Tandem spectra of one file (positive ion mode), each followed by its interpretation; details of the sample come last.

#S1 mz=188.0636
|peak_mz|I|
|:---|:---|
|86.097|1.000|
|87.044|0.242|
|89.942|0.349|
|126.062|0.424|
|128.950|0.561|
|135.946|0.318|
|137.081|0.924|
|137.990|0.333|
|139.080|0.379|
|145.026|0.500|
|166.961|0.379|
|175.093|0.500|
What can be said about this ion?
Formula: undetermined. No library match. Retention time: 0.6 min.

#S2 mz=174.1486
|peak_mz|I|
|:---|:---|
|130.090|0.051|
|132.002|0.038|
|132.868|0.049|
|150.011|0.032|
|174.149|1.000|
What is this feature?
Tentative composition C9H20NO2+. Retention time: 0.6 min.

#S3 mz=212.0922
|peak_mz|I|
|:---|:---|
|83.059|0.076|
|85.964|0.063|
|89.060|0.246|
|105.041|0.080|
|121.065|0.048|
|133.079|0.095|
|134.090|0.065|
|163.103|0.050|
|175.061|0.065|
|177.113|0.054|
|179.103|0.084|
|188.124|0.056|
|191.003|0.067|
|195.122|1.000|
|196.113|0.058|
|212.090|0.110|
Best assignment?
Tentative composition C10H14NO4+. Another ion of the same compound would help confirm this. Much of the strong signal is not assigned to this ion. Retention time: 1.1 min.

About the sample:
Species: Homo sapiens
MS platform: maXis
Preparation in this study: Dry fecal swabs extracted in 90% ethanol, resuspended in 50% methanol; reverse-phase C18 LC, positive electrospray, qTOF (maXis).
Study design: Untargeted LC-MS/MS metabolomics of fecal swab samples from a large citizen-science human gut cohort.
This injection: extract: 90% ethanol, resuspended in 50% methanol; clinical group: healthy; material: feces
Dataset: AmericanGut3K dataset
